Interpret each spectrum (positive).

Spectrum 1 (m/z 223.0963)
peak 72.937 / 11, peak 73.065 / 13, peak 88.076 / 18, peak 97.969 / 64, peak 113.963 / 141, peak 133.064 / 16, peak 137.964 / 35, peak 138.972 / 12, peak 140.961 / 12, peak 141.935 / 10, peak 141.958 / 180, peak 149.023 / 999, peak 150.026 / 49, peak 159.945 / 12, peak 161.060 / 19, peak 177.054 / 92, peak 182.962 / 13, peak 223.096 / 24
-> Tentatively Diethyl phthalate, CCOC(=O)c1ccccc1C(=O)OCC (C12H14O4, [M+H]+). Likely class: Benzene and substituted derivatives. It comes off at 6.4 min.
Peaks:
  149.023 C8H5O3+
  177.054 C10H9O3+
  223.096 C12H15O4+ (precursor)
Candidates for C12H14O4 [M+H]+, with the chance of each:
  Diethyl phthalate, CCOC(=O)c1ccccc1C(=O)OCC, p=0.58
  none of these, p=0.42

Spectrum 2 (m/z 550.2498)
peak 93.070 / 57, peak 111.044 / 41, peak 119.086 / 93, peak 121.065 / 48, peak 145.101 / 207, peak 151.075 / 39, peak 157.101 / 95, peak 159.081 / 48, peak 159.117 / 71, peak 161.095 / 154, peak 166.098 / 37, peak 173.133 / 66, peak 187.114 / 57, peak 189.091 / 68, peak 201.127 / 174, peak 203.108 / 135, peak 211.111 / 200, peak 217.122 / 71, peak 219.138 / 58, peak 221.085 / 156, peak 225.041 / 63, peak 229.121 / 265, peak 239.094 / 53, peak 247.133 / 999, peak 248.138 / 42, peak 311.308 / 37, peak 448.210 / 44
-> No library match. No confident formula. Small ions: 173.133 C13H17+, 159.117 C12H15+, 157.101 C12H13+, 145.101 C11H13+, 119.086 C9H11+, 93.070 C7H9+. It comes off at 6.7 min.

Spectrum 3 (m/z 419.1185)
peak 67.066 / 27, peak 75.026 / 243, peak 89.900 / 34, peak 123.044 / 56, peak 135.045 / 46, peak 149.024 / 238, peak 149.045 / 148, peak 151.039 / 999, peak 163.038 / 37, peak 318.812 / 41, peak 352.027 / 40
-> Ion formula probably C17H23O12+. It comes off at 6.9 min.
Peaks:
  123.044 C7H7O2+
  149.024 C8H5O3+
  149.045 C5H9O5+
  151.039 C8H7O3+

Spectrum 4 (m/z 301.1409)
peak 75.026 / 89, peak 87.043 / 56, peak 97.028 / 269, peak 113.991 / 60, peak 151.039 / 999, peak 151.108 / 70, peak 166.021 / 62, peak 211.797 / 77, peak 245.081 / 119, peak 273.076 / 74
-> C16H22NaO4+; most likely C16H22O4 as [M+Na]+. No structure assigned. It comes off at 6.7 min.
Peaks:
  87.043 C4H7O2+
  97.028 C5H5O2+
  151.039 C8H7O3+
Candidates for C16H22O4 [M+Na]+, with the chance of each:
  Dibutyl phthalate, CCCCOC(=O)c1ccccc1C(=O)OCCCC, p=0.34
  none of these, p=0.66

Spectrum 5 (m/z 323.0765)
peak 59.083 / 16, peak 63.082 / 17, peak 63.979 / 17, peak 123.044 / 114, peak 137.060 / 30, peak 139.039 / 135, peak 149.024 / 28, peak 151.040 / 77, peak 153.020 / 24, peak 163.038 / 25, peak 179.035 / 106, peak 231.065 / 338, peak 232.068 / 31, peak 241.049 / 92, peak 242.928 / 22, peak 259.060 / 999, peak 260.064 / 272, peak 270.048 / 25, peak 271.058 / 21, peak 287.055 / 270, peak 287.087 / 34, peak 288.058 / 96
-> C15H15O8+; most likely C15H14O8 as [M+H]+. No structure assigned. It comes off at 6.6 min.
Peaks:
  123.044 C7H7O2+
  139.039 C7H7O3+
  151.040 C8H7O3+
  179.035 C9H7O4+
  231.065 C13H11O4+
  241.049 C14H9O4+
  259.060 C14H11O5+
  287.055 C15H11O6+

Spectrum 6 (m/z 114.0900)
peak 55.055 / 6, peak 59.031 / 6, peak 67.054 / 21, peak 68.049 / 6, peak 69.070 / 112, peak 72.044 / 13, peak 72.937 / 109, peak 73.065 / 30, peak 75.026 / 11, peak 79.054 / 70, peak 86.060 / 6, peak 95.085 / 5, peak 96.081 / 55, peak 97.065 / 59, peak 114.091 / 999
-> C6H12NO+; most likely C6H11NO as [M+H]+. No structure assigned. It comes off at 6.6 min.
Peaks:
  55.055 C4H7+
  67.054 C5H7+
  68.049 C4H6N+
  69.070 C5H9+
  72.044 C3H6NO+
  73.065 C4H9O+
  79.054 C6H7+
  86.060 C4H8NO+
  96.081 C6H10N+
  97.065 C6H9O+
  114.091 C6H12NO+ (precursor)

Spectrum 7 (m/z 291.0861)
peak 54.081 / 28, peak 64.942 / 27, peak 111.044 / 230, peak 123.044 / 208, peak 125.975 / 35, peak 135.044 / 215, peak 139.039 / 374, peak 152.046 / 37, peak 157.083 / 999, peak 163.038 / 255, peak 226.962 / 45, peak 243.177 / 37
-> C15H15O6+; most likely C15H14O6 as [M+H]+. No structure assigned. It comes off at 6.8 min.
Peaks:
  111.044 C6H7O2+
  123.044 C7H7O2+
  135.044 C8H7O2+
  139.039 C7H7O3+
  163.038 C9H7O3+

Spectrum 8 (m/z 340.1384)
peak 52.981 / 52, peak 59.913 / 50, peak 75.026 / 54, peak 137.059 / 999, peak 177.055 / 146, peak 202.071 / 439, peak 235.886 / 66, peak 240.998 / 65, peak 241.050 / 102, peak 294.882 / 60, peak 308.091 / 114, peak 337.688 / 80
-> Ion formula probably C16H22NO7+. It comes off at 6.5 min.
Peaks:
  137.059 C8H9O2+
  177.055 C10H9O3+
  202.071 C8H12NO5+
  241.050 C14H9O4+

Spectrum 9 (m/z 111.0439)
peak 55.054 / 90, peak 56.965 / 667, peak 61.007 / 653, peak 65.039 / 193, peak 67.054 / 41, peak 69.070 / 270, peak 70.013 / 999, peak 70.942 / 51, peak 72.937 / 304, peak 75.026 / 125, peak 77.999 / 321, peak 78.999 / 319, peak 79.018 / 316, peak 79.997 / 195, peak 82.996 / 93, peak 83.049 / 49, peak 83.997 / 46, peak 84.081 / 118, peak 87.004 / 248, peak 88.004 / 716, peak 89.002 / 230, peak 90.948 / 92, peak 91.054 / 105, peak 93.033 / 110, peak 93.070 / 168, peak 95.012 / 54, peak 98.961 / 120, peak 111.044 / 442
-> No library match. No confident formula. Precursor loses H2O to 93.033, CH4O to 79.018, CH2O2 to 65.039. Small ions: 95.012 C5H3O2+, 93.033 C6H5O+, 79.018 C5H3O+, 65.039 C5H5+, 55.054 C4H7+. It comes off at 6.8 min.

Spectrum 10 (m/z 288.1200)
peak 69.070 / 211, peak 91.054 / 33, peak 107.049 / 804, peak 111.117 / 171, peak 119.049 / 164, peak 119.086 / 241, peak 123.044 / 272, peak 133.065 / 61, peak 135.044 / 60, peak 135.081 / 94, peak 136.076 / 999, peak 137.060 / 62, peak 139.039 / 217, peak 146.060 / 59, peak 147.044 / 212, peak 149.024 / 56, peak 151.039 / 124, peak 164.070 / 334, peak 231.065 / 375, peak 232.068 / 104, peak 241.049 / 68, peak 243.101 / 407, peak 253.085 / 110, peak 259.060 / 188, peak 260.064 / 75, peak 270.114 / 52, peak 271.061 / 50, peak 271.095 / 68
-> Ion formula probably C14H19NNaO4+. It comes off at 6.7 min.
Peaks:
  69.070 C5H9+
  107.049 C7H7O+
  111.117 C8H15+
  119.049 C8H7O+
  119.086 C9H11+
  123.044 C7H7O2+
  133.065 C9H9O+
  135.044 C8H7O2+
  135.081 C9H11O+
  136.076 C8H10NO+
  137.060 C8H9O2+
  139.039 C7H7O3+
  146.060 C9H8NO+
  147.044 C9H7O2+
  149.024 C8H5O3+
  151.039 C8H7O3+
  164.070 C9H10NO2+

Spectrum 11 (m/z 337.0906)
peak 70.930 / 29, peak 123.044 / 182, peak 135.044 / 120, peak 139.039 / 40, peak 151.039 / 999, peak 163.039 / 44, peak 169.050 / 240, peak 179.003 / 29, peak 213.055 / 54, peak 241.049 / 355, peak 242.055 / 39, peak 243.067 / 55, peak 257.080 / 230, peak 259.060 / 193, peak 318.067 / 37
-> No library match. Formula candidates: C16H17O8+ (score 0.55, explains 82%). If C16H17O8+: fragment formulas: 259.060 C14H11O5+, 257.080 C15H13O4+, 241.049 C14H9O4+, 213.055 C13H9O3+, 169.050 C8H9O4+, 163.039 C9H7O3+, 151.039 C8H7O3+, 135.044 C8H7O2+, 123.044 C7H7O2+. It comes off at 6.9 min.

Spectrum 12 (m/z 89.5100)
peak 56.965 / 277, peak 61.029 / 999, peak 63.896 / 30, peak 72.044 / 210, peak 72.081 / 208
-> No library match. No confident formula. It comes off at 6.6 min.

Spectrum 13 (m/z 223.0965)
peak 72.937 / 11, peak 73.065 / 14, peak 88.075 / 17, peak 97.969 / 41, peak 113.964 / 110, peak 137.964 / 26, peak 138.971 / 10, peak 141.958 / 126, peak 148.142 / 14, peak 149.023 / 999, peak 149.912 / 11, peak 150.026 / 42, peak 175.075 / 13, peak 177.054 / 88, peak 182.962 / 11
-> Tentatively Diethyl phthalate, CCOC(=O)c1ccccc1C(=O)OCC (C12H14O4, [M+H]+). Likely class: Benzene and substituted derivatives. It comes off at 6.8 min.
Peaks:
  149.023 C8H5O3+
  177.054 C10H9O3+
Candidates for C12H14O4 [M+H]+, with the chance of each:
  Diethyl phthalate, CCOC(=O)c1ccccc1C(=O)OCC, p=0.58
  none of these, p=0.42

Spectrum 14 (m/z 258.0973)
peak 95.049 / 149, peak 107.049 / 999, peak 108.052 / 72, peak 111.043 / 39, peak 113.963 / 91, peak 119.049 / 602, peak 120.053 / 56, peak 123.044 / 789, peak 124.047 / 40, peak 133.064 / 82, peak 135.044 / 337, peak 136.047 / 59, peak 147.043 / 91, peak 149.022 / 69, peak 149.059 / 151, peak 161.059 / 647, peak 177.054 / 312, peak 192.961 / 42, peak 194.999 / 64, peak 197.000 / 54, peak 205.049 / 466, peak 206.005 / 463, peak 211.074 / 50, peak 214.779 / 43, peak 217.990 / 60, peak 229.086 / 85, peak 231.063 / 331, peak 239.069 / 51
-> C11H16NO6+; most likely C11H12O6 as [M+NH4]+. No structure assigned. It comes off at 6.4 min.
Peaks:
  95.049 C6H7O+
  107.049 C7H7O+
  119.049 C8H7O+
  123.044 C7H7O2+
  133.064 C9H9O+
  135.044 C8H7O2+
  147.043 C9H7O2+
  149.022 C8H5O3+
  149.059 C9H9O2+
  161.059 C10H9O2+
  177.054 C10H9O3+
  205.049 C11H9O4+
Candidates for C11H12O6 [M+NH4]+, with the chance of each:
  Eucomic acid, O=C(O)CC(O)(Cc1ccc(O)cc1)C(=O)O, p=0.18
  none of these, p=0.82

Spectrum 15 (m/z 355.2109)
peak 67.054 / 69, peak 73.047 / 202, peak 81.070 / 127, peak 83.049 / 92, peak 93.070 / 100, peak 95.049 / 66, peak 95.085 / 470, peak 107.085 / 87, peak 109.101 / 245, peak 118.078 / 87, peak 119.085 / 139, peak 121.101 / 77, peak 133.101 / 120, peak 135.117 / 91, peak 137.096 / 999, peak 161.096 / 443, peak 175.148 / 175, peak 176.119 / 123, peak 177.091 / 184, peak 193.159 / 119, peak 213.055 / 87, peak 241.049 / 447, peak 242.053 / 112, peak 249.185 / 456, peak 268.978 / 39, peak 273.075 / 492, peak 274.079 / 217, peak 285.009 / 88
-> Ion formula probably C19H31O6+. It comes off at 6.4 min.
Peaks:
  67.054 C5H7+
  81.070 C6H9+
  83.049 C5H7O+
  93.070 C7H9+
  95.049 C6H7O+
  95.085 C7H11+
  107.085 C8H11+
  109.101 C8H13+
  119.085 C9H11+
  121.101 C9H13+
  133.101 C10H13+
  135.117 C10H15+
  137.096 C9H13O+
  161.096 C11H13O+
  175.148 C13H19+
  176.119 C12H16O+•
  177.091 C11H13O2+
  193.159 C13H21O+
  249.185 C16H25O2+

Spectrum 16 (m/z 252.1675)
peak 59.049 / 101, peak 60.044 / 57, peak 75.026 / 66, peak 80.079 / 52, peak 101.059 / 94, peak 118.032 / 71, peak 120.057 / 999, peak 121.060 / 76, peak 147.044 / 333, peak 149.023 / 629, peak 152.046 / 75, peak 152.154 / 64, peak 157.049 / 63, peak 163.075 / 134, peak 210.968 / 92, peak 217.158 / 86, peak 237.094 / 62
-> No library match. No confident formula. Small ions: 101.059 C5H9O2+, 60.044 C2H6NO+, 59.049 C3H7O+. It comes off at 6.9 min.

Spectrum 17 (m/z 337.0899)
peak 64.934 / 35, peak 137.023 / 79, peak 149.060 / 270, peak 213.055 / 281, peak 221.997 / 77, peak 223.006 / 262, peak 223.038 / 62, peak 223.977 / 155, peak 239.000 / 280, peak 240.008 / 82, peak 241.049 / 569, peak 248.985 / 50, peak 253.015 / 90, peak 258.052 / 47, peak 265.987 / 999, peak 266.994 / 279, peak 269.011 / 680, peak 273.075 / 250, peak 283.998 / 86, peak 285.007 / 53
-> Ion formula probably C16H17O8+. This scan alone may not settle the call. Much of the strong signal is not assigned to this ion. It comes off at 6.4 min.

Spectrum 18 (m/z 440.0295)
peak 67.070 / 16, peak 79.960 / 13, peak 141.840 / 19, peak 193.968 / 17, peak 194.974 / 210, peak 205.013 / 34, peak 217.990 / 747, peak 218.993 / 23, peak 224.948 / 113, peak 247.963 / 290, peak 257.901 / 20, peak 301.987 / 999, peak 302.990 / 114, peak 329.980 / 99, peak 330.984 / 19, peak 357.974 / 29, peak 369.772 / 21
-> Likely inorganic or metal-containing ion. It comes off at 6.5 min.

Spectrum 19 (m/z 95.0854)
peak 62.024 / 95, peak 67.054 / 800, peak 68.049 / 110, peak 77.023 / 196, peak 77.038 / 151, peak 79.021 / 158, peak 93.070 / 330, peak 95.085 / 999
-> The ion is C7H11+. May be an in-source fragment. It comes off at 6.7 min.

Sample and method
The study covers: Bacteria, Fungi
Mass spectrometer: Q Exactive Plus
This injection: extract: 50% methanol soak; method: reverse phase LC-MS/MS, Q Exactive Plus; material: wood shavings extract
Data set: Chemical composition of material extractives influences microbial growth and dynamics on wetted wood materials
